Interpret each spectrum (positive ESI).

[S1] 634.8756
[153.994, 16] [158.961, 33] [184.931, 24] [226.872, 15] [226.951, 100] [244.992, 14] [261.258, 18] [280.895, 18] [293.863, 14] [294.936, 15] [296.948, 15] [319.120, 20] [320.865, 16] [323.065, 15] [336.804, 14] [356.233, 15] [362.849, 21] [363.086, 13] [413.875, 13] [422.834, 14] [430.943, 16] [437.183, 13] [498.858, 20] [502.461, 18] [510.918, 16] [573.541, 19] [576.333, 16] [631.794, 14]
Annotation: Reads as inorganic or metal-containing ion. A better scan would help confirm this. Retention time: 9.9 min.

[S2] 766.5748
[158.962, 7] [184.073, 100] [C5H15NO4P+] [185.080, 8] [C9H13O4+] [200.943, 8] [205.876, 12] [206.894, 10] [218.918, 10] [226.950, 16] [227.954, 8] [242.928, 7] [294.938, 9] [295.936, 8] [335.223, 9] [C20H31O4+] [336.924, 7] [337.274, 8] [C21H37O3+] [354.926, 8] [357.115, 7] [369.098, 7] [393.288, 9] [407.827, 13] [430.913, 8] [435.091, 9] [453.857, 8] [482.371, 8] [C28H53NO3P+] [553.795, 7] [619.988, 8] [692.874, 10] [766.574, 15] [C44H81NO7P+ precursor]
Annotation: Best ion formula, uncertain: C44H81NO7P+. Retention time: 9.5 min.

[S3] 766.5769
[104.107, 7] [C5H14NO+] [125.000, 8] [C2H6O4P+] [184.073, 100] [C5H15NO4P+] [186.078, 9] [200.955, 11] [226.948, 24] [326.907, 7] [336.934, 7] [341.944, 7] [353.908, 6] [362.937, 10] [363.171, 7] [377.226, 9] [393.297, 40] [C24H41O4+] [394.297, 14] [C23H40NO4+] [399.011, 8] [409.769, 6] [446.903, 7] [448.836, 7] [464.353, 9] [547.987, 7] [606.831, 6] [629.382, 8] [650.846, 6] [693.788, 6] [720.678, 8] [763.508, 8] [766.579, 14] [C44H81NO7P+ precursor]
Annotation: Best ion formula, uncertain: C44H81NO7P+. Retention time: 9.4 min.

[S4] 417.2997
[140.991, 7] [150.128, 15] [153.054, 6] [C8H9O3+] [158.965, 4] [179.138, 10] [207.172, 10] [215.054, 6] [233.928, 5] [236.185, 8] [263.201, 5] [273.101, 5] [293.218, 7] [307.221, 9] [C17H32NaO3+] [311.280, 7] [345.282, 4] [353.256, 8] [363.286, 23] [363.351, 7] [364.289, 7] [369.209, 3] [385.271, 100] [C23H38NaO3+ loss of CH4O] [386.015, 3] [386.128, 3] [386.271, 37] [386.316, 5] [387.276, 7] [388.286, 5] [417.296, 82] [C24H42NaO4+ precursor]
Annotation: C24H42NaO4+; most likely C24H42O4 as [M+Na]+. No structure assigned. A better scan would help confirm this. Retention time: 9.0 min.

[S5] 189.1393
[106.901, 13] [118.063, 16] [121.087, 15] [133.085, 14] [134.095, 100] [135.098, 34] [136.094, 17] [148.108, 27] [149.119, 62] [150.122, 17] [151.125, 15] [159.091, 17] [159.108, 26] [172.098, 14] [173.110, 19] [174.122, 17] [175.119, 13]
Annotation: Composition C12H17N2+; not identified further. Retention time: 9.3 min.

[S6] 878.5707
[184.072, 100] [C5H15NO4P+] [185.077, 12] [200.956, 14] [226.950, 15] [227.953, 7] [294.941, 6] [336.912, 6] [336.956, 10] [337.161, 7] [366.861, 7] [377.221, 6] [380.944, 6] [410.242, 9] [437.860, 6] [472.891, 8] [507.848, 9] [508.338, 6] [540.884, 6] [583.779, 7] [605.897, 7] [634.817, 7] [657.806, 6] [726.869, 6] [732.972, 8] [745.552, 7] [752.737, 6] [763.856, 6] [878.574, 25] [C52H81NO8P+ precursor]
Annotation: Tentatively the lipid PC 44:11;O (C52H82NO9P, [M+H-H2O]+). Retention time: 9.5 min.

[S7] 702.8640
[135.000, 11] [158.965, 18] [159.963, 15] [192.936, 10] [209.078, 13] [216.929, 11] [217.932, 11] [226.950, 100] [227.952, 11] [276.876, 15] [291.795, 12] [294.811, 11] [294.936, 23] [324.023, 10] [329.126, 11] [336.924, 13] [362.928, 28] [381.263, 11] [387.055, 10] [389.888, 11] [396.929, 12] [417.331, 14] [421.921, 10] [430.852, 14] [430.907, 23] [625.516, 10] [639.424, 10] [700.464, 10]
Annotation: Reads as salt cluster ion (C7H14O21P2Na9+). A better scan would help confirm this. Retention time: 10.2 min.

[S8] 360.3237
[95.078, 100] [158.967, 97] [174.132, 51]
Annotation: Composition C22H43NNaO+; not identified further. Another ion of the same compound would help confirm this. Much of the strong signal is not assigned to this ion. Retention time: 9.2 min.

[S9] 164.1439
[92.048, 8] [C6H6N+ loss of C5H12] [98.959, 7] [103.051, 4] [107.070, 10] [108.083, 7] [110.016, 7] [119.140, 5] [120.080, 11] [C8H10N+ loss of C3H8] [121.083, 11] [122.095, 11] [C8H12N+ loss of C3H6] [124.093, 6] [134.096, 48] [C9H12N+ loss of C2H6] [135.103, 100] [135.124, 10] [136.106, 14] [145.068, 5] [146.094, 8] [148.111, 26] [C10H14N+ loss of CH4] [149.117, 25] [150.122, 9] [164.145, 19] [C11H18N+ precursor]
Annotation: C11H18N+; most likely C11H17N as [M+H]+. No structure assigned. A better scan would help confirm this. Retention time: 9.0 min.

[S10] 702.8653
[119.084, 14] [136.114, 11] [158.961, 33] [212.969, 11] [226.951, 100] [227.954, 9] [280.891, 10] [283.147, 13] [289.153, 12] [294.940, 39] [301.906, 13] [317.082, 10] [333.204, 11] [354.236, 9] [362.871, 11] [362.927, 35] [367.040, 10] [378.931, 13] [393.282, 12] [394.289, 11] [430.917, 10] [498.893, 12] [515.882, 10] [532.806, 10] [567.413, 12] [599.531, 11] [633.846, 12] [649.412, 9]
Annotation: Reads as salt cluster ion (C7H14O21P2Na9+). A better scan would help confirm this. Retention time: 10.3 min.

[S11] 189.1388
[87.937, 8] [106.903, 6] [107.070, 7] [108.904, 7] [116.065, 6] [119.073, 7] [120.961, 6] [121.099, 5] [133.092, 5] [134.096, 100] [C9H12N+ loss of C3H5N] [135.100, 7] [145.092, 6] [148.110, 15] [C10H14N+ loss of C2H3N] [149.120, 67] [149.181, 2] [149.853, 2] [150.122, 10] [158.118, 8] [159.090, 5] [C10H11N2+ loss of C2H6] [172.109, 7] [173.109, 6] [C11H13N2+ loss of CH4] [174.110, 8] [175.134, 15] [189.141, 8]
Annotation: Composition C12H17N2+; not identified further. A better scan would help confirm this. Retention time: 10.4 min.

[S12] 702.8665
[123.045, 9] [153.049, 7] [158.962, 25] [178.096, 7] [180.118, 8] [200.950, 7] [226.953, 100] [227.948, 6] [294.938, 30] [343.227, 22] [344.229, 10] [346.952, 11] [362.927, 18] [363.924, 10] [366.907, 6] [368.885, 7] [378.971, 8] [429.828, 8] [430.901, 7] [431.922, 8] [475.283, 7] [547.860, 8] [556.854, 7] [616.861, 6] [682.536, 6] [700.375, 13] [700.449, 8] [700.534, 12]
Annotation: Reads as salt cluster ion (C7H14O21P2Na9+). A better scan would help confirm this. Retention time: 10.8 min.

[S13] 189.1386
[101.965, 9] [102.949, 12] [120.081, 35] [C8H10N+ loss of C4H7N] [128.958, 11] [131.070, 8] [134.097, 100] [C9H12N+ loss of C3H5N] [135.100, 12] [144.092, 10] [145.073, 11] [147.100, 11] [148.107, 11] [149.119, 74] [149.995, 7] [150.124, 10] [158.096, 10] [C11H12N+ loss of CH5N] [159.086, 12] [160.114, 9] [173.107, 13] [C11H13N2+ loss of CH4] [174.117, 13] [174.140, 13] [189.141, 17]
Annotation: C12H17N2+; most likely C12H16N2 as [M+H]+. No structure assigned. Retention time: 9.9 min.
Chance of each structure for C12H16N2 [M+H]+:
  3-(N-ethyl-3-methylanilino)propanenitrile, CCN(CCC#N)c1cccc(C)c1 (0.12)
  not listed (0.88)

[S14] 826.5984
[179.064, 13] [184.072, 100] [C5H15NO4P+] [184.102, 9] [185.073, 9] [200.956, 8] [216.930, 10] [226.955, 10] [229.010, 9] [262.911, 8] [284.904, 8] [335.227, 9] [337.209, 8] [404.915, 10] [409.272, 9] [468.352, 8] [480.825, 8] [489.892, 12] [506.885, 8] [543.985, 8] [570.902, 8] [615.457, 8] [763.455, 9] [764.484, 10] [808.585, 13] [C46H83NO8P+ loss of H2O] [808.894, 8] [809.590, 12] [809.642, 9] [826.588, 31] [C46H85NO9P+ precursor]
Annotation: C46H85NO9P+; most likely C46H84NO9P as [M+H]+. No structure assigned. Retention time: 8.8 min.

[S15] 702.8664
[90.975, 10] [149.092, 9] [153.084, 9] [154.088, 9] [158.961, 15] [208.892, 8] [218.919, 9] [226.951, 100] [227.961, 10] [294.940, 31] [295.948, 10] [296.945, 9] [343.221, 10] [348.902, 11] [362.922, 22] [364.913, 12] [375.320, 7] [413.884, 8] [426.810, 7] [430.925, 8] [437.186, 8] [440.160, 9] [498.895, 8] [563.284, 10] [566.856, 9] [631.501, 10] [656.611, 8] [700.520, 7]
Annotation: Reads as salt cluster ion (C7H14O21P2Na9+). A better scan would help confirm this. Retention time: 10.8 min.

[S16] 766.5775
[56.955, 7] [137.007, 9] [158.964, 7] [184.074, 100] [185.074, 17] [226.950, 13] [375.234, 7] [381.295, 7] [393.298, 17] [C24H41O4+] [394.307, 13] [395.306, 16] [397.295, 8] [425.901, 6] [429.271, 6] [430.914, 6] [462.287, 6] [466.533, 8] [C32H68N+] [474.931, 8] [482.818, 9] [487.412, 6] [490.876, 6] [571.298, 7] [643.483, 6] [703.497, 6] [709.527, 7] [750.246, 6] [764.535, 7] [766.584, 9]
Annotation: Best ion formula, uncertain: C44H81NO7P+. Retention time: 9.4 min.

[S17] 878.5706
[104.104, 8] [158.961, 8] [184.072, 100] [C5H15NO4P+] [185.072, 12] [197.849, 6] [200.950, 6] [226.951, 12] [228.954, 8] [243.940, 6] [260.955, 10] [266.959, 7] [294.937, 6] [301.902, 6] [336.939, 7] [338.009, 9] [403.842, 8] [404.915, 7] [468.537, 6] [475.329, 6] [489.900, 7] [524.847, 6] [560.804, 6] [604.790, 6] [649.391, 6] [C36H58O8P+] [697.490, 6] [744.569, 6] [809.607, 6] [878.583, 16]
Annotation: Likely the lipid PC 44:12 (C52H80NO8P, [M+H]+). A better scan would help confirm this. Retention time: 9.5 min.

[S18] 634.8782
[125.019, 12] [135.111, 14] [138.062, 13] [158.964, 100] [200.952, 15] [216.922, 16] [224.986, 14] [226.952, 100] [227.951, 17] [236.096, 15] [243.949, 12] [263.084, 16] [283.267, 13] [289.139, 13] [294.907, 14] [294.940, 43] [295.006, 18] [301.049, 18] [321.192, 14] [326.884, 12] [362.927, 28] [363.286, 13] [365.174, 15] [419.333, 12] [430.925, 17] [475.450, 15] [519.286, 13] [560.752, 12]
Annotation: Reads as inorganic or metal-containing ion. A better scan would help confirm this. Retention time: 10.4 min.

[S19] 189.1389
[91.057, 14] [108.904, 7] [117.069, 8] [C9H9+ loss of C3H8N2] [119.967, 12] [132.080, 10] [C9H10N+ loss of C3H7N] [134.096, 100] [C9H12N+ loss of C3H5N] [135.101, 37] [136.126, 8] [145.088, 8] [146.082, 11] [148.114, 16] [C10H14N+ loss of C2H3N] [149.120, 80] [150.121, 15] [151.937, 5] [160.092, 11] [162.133, 8] [166.120, 14] [174.107, 10] [174.130, 12] [175.135, 11] [189.140, 12] [C12H17N2+ precursor]
Annotation: Composition C12H17N2+; not identified further. A better scan would help confirm this. Retention time: 9.9 min.

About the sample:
Sample origin: Acropora yongei
Instrument: maXis
Method: C18 UPLC, positive ESI, maXis Q-TOF
Material: coral tissue extract
Extract: 70% methanol
Data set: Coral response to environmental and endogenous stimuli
